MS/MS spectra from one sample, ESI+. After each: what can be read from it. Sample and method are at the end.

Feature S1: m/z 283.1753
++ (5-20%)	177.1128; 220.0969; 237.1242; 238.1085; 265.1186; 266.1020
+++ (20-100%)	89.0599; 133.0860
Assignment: C12H27O7+; most likely C12H26O7 as [M+H]+. No structure assigned. A better scan would help confirm this. It comes off at 2.6 min.
Ranked candidates for C12H26O7 [M+H]+: Hexaethylene glycol, OCCOCCOCCOCCOCCOCCO 0.11; none of these 0.89
Fragment ions: m/z 177.1128 C8H17O4+ (C4H10O3 lost); m/z 89.0599 C4H9O2+ (C8H18O5 lost)

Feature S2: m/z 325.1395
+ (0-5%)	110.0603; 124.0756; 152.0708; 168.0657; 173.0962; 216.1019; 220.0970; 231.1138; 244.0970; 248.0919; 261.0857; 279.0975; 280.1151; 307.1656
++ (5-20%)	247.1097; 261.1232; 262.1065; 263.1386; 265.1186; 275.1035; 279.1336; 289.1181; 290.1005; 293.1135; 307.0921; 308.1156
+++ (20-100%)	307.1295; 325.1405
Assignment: C15H21N2O6+; most likely C15H20N2O6 as [M+H]+. No structure assigned. It comes off at 2.1 min.
Fragment ions: m/z 325.1405 C15H21N2O6+ (precursor); m/z 307.1295 C15H19N2O5+ (H2O lost); m/z 293.1135 C14H17N2O5+ (CH4O lost); m/z 289.1181 C15H17N2O4+ (2 H2O lost); m/z 279.1336 C14H19N2O4+ (CH2O2 lost); m/z 279.0975 C13H15N2O5+ (C2H6O lost); m/z 275.1035 C14H15N2O4+ (CH6O2 lost); m/z 265.1186 C13H17N2O4+ (C2H4O2 lost); m/z 263.1386 C14H19N2O3+ (CH2O3 lost); m/z 261.1232 C14H17N2O3+ (CH2O2 + H2O lost); m/z 248.0919 C13H14NO4+ (C2H7NO2 lost); m/z 244.0970 C14H14NO3+ (CH7NO3 lost); m/z 231.1138 C13H15N2O2+ (C2H6O4 lost); m/z 220.0970 C12H14NO3+ (C3H7NO3 lost); m/z 216.1019 C13H14NO2+ (C2H7NO4 lost); m/z 173.0962 C12H13O+ (C3H8N2O5 lost); m/z 168.0657 C8H10NO3+ (C7H11NO3 lost); m/z 152.0708 C8H10NO2+ (C7H11NO4 lost); m/z 124.0756 C7H10NO+; m/z 110.0603 C6H8NO+

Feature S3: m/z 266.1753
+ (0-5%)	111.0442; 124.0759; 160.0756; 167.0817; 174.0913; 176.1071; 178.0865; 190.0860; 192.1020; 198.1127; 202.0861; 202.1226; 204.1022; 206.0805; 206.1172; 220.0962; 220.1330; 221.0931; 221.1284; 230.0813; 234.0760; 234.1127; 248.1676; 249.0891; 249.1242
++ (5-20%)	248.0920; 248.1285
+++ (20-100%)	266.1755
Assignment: Composition C15H24NO3+; not identified further. It comes off at 2.4 min.

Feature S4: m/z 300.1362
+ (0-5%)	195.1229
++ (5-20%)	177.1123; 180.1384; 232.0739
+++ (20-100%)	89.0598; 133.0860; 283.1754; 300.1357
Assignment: Precursor loses C5H8 to 232.0739. Small ions: 89.0598 C4H9O2+. It comes off at 2.4 min.

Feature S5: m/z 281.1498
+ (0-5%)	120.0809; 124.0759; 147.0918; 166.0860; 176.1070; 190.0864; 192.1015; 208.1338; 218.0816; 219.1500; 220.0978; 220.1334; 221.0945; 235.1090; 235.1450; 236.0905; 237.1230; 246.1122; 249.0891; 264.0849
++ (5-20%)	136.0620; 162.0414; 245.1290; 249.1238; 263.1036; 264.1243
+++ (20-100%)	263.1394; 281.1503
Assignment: Best ion formula, uncertain: C14H21N2O4+. It comes off at 2.4 min.
Fragment ions: m/z 281.1503 C14H21N2O4+ (precursor); m/z 264.1243 C14H18NO4+ (NH3 lost); m/z 263.1394 C14H19N2O3+ (H2O lost); m/z 249.1238 C13H17N2O3+ (CH4O lost); m/z 246.1122 C14H16NO3+ (H2O + NH3 lost); m/z 245.1290 C14H17N2O2+ (2 H2O lost); m/z 237.1230 C12H17N2O3+ (C2H4O lost); m/z 235.1450 C13H19N2O2+ (CH2O2 lost); m/z 220.1334 C13H18NO2+ (CH3NO2 lost); m/z 220.0978 C12H14NO3+ (C2H7NO lost); m/z 219.1500 C13H19N2O+ (CH2O3 lost); m/z 218.0816 C12H12NO3+ (C2H9NO lost); m/z 208.1338 C12H18NO2+ (C2H3NO2 lost); m/z 192.1015 C11H14NO2+ (C3H7NO2 lost); m/z 190.0864 C11H12NO2+ (C3H9NO2 lost); m/z 176.1070 C11H14NO+ (C3H7NO3 lost); m/z 166.0860 C9H12NO2+ (C5H9NO2 lost); m/z 147.0918 C9H11N2+ (C5H10O4 lost); m/z 124.0759 C7H10NO+ (C7H11NO3 lost); m/z 120.0809 C8H10N+ (C6H11NO4 lost)

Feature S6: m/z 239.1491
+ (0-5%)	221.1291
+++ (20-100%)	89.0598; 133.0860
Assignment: Likely pentaethylene glycol, OCCOCCOCCOCCOCCO (C10H22O6, [M+H]+). It comes off at 2.0 min.
Ranked candidates for C10H22O6 [M+H]+: pentaethylene glycol, OCCOCCOCCOCCOCCO 0.84; none of these 0.16
Fragment ions: m/z 89.0598 C4H9O2+ from *CCOCCO

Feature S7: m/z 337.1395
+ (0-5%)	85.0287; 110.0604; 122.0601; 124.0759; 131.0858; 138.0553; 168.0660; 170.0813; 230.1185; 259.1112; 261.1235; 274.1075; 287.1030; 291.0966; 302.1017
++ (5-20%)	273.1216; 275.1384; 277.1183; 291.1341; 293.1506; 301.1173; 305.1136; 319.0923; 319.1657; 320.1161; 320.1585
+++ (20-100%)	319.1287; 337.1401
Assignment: C16H21N2O6+; most likely C16H20N2O6 as [M+H]+. No structure assigned. It comes off at 2.5 min.
Fragment ions: m/z 337.1401 C16H21N2O6+ (precursor); m/z 319.1287 C16H19N2O5+ (H2O lost); m/z 305.1136 C15H17N2O5+ (CH4O lost); m/z 302.1017 C16H16NO5+ (H2O + NH3 lost); m/z 293.1506 C15H21N2O4+ (CO2 lost); m/z 291.1341 C15H19N2O4+ (CH2O2 lost); m/z 287.1030 C15H15N2O4+ (CH6O2 lost); m/z 277.1183 C14H17N2O4+ (C2H4O2 lost); m/z 274.1075 C15H16NO4+ (CH5NO2 lost); m/z 273.1216 C12H19NO6+•; m/z 261.1235 C14H17N2O3+ (C2H4O3 lost); m/z 230.1185 C14H16NO2+ (C2H5NO4 lost); m/z 170.0813 C8H12NO3+ (C8H9NO3 lost); m/z 168.0660 C8H10NO3+ (C8H11NO3 lost); m/z 138.0553 C7H8NO2+ (C9H13NO4 lost); m/z 131.0858 C10H11+; m/z 124.0759 C7H10NO+; m/z 122.0601 C7H8NO+; m/z 110.0604 C6H8NO+; m/z 85.0287 C4H5O2+

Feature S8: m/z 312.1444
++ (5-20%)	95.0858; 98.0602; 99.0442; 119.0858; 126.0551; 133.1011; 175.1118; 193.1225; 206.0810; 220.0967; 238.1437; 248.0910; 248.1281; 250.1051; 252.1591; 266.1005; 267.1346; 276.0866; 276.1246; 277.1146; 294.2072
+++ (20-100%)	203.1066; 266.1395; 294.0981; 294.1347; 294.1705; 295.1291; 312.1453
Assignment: C15H22NO6+; most likely C15H21NO6 as [M+H]+. No structure assigned. It comes off at 2.3 min.
Fragment ions: m/z 312.1453 C15H22NO6+ (precursor); m/z 294.1347 C15H20NO5+ (H2O lost); m/z 266.1395 C14H20NO4+ (CH2O2 lost); m/z 248.1281 C14H18NO3+ (CH2O2 + H2O lost); m/z 238.1437 C13H20NO3+ (C2H2O3 lost); m/z 220.0967 C12H14NO3+ (C3H8O3 lost); m/z 206.0810 C11H12NO3+ (C4H10O3 lost); m/z 203.1066 C13H15O2+ (C2H7NO4 lost); m/z 193.1225 C12H17O2+ (C3H5NO4 lost); m/z 175.1118 C12H15O+ (C3H7NO5 lost); m/z 126.0551 C6H8NO2+ (C9H14O4 lost); m/z 119.0858 C9H11+ (C6H11NO6 lost); m/z 99.0442 C5H7O2+; m/z 98.0602 C5H8NO+; m/z 95.0858 C7H11+

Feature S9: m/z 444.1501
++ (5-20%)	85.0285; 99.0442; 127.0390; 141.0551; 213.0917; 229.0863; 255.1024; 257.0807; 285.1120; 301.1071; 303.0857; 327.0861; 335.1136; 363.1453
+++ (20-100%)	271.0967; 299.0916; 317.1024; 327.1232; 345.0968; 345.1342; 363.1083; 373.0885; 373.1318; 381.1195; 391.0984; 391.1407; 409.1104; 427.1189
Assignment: C19H26NO11+; most likely C19H22O11 as [M+NH4]+. No structure assigned. It comes off at 2.6 min.
Fragment ions: m/z 381.1195 C18H21O9+ (CH5NO2 lost); m/z 363.1083 C18H19O8+ (CH7NO3 lost); m/z 345.0968 C18H17O7+ (CH9NO4 lost); m/z 335.1136 C17H19O7+ (C2H7NO4 lost); m/z 327.0861 C18H15O6+ (CH11NO5 lost); m/z 317.1024 C17H17O6+ (C2H9NO5 lost); m/z 301.1071 C17H17O5+ (C2H9NO6 lost); m/z 299.0916 C17H15O5+ (C2H11NO6 lost); m/z 285.1120 C17H17O4+ (C2H9NO7 lost); m/z 271.0967 C16H15O4+ (C3H11NO7 lost); m/z 255.1024 C16H15O3+ (C3H11NO8 lost); m/z 229.0863 C14H13O3+; m/z 213.0917 C14H13O2+; m/z 141.0551 C7H9O3+; m/z 127.0390 C6H7O3+; m/z 99.0442 C5H7O2+; m/z 85.0285 C4H5O2+

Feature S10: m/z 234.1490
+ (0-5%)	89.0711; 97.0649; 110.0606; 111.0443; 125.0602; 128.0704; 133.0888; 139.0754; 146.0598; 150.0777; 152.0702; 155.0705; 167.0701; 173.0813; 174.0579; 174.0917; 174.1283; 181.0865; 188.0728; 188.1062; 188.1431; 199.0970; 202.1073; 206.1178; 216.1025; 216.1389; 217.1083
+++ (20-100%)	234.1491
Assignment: Best ion formula, uncertain: C14H20NO2+. It comes off at 2.5 min.

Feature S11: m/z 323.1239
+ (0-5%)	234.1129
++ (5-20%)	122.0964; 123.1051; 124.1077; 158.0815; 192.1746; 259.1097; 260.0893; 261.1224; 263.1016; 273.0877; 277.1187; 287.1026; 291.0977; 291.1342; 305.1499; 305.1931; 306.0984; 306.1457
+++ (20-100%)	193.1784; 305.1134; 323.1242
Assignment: C15H19N2O6+; most likely C15H18N2O6 as [M+H]+. No structure assigned. It comes off at 2.0 min.
Fragment ions: m/z 323.1242 C15H19N2O6+ (precursor); m/z 306.0984 C15H16NO6+ (NH3 lost); m/z 305.1134 C15H17N2O5+ (H2O lost); m/z 291.0977 C14H15N2O5+ (CH4O lost); m/z 287.1026 C15H15N2O4+ (2 H2O lost); m/z 277.1187 C14H17N2O4+ (CH2O2 lost); m/z 273.0877 C14H13N2O4+ (CH6O2 lost); m/z 234.1129 C13H16NO3+ (C2H3NO3 lost); m/z 158.0815 C7H12NO3+ (C8H7NO3 lost); m/z 122.0964 C8H12N+

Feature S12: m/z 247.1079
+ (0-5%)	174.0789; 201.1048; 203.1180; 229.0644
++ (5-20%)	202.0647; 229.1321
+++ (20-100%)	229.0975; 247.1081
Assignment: C13H15N2O3+; most likely C13H14N2O3 as [M+H]+. No structure assigned. It comes off at 2.2 min.
Fragment ions: m/z 247.1081 C13H15N2O3+ (precursor); m/z 229.0975 C13H13N2O2+ (H2O lost); m/z 203.1180 C12H15N2O+ (CO2 lost)

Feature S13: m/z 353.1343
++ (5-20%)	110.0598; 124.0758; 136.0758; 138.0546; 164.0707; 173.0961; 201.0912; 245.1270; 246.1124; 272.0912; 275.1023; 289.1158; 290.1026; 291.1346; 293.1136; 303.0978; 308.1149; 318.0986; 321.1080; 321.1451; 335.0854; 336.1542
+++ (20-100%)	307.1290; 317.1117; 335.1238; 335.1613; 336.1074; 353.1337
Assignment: Best ion formula, uncertain: C16H21N2O7+. It comes off at 2.4 min.
Fragment ions: m/z 353.1337 C16H21N2O7+ (precursor); m/z 336.1074 C16H18NO7+ (NH3 lost); m/z 335.1238 C16H19N2O6+ (H2O lost); m/z 321.1080 C15H17N2O6+ (CH4O lost); m/z 318.0986 C16H16NO6+ (H2O + NH3 lost); m/z 307.1290 C15H19N2O5+ (CH2O2 lost); m/z 303.0978 C15H15N2O5+ (CH6O2 lost); m/z 293.1136 C14H17N2O5+ (C2H4O2 lost); m/z 291.1346 C15H19N2O4+ (CH2O3 lost); m/z 290.1026 C15H16NO5+ (CH5NO2 lost); m/z 289.1158 C12H19NO7+•; m/z 275.1023 C14H15N2O4+ (C2H6O3 lost); m/z 272.0912 C15H14NO4+ (CH7NO3 lost); m/z 246.1124 C14H16NO3+ (C2H5NO4 lost); m/z 201.0912 C13H13O2+ (C3H8N2O5 lost); m/z 173.0961 C12H13O+ (C4H8N2O6 lost); m/z 164.0707 C9H10NO2+ (C7H11NO5 lost); m/z 138.0546 C7H8NO2+; m/z 136.0758 C8H10NO+; m/z 124.0758 C7H10NO+; m/z 110.0598 C6H8NO+

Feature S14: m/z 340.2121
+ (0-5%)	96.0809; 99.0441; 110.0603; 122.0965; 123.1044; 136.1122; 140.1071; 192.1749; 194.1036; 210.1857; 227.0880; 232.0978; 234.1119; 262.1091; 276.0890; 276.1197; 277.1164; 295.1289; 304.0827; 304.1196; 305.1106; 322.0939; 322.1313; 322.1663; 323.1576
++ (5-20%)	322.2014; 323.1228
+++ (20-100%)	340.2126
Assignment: Best ion formula, uncertain: C18H30NO5+. It comes off at 2.4 min.
Fragment ions: m/z 340.2126 C18H30NO5+ (precursor); m/z 322.2014 C18H28NO4+ (H2O lost); m/z 210.1857 C13H24NO+ (C5H6O4 lost); m/z 192.1749 C13H22N+ (C5H8O5 lost); m/z 140.1071 C8H14NO+; m/z 136.1122 C9H14N+; m/z 122.0965 C8H12N+; m/z 110.0603 C6H8NO+; m/z 99.0441 C5H7O2+; m/z 96.0809 C6H10N+

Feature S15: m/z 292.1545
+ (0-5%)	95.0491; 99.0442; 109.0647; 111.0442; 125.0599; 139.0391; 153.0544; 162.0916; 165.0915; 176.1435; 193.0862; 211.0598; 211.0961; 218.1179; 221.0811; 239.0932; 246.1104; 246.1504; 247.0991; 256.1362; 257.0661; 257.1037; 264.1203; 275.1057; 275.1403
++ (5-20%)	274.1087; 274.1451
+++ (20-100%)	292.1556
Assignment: C16H22NO4+; most likely C16H21NO4 as [M+H]+. No structure assigned. It comes off at 2.1 min.
Fragment ions: m/z 292.1556 C16H22NO4+ (precursor); m/z 274.1451 C16H20NO3+ (H2O lost); m/z 221.0811 C12H13O4+ (C4H9N lost); m/z 218.1179 C13H16NO2+ (C3H6O2 lost); m/z 211.0961 C11H15O4+ (C5H7N lost); m/z 193.0862 C11H13O3+ (C5H9NO lost); m/z 176.1435 C12H18N+ (C4H4O4 lost); m/z 165.0915 C10H13O2+ (C6H9NO2 lost); m/z 162.0916 C10H12NO+ (C6H10O3 lost); m/z 153.0544 C8H9O3+ (C8H13NO lost); m/z 139.0391 C7H7O3+ (C9H15NO lost); m/z 125.0599 C7H9O2+ (C9H13NO2 lost); m/z 111.0442 C6H7O2+ (C10H15NO2 lost); m/z 109.0647 C7H9O+ (C9H13NO3 lost); m/z 99.0442 C5H7O2+ (C11H15NO2 lost); m/z 95.0491 C6H7O+ (C10H15NO3 lost)

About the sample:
Source given for the study: Ocean Environmental Samples
Instrument: Q Exactive
Method: Q Exactive
Title: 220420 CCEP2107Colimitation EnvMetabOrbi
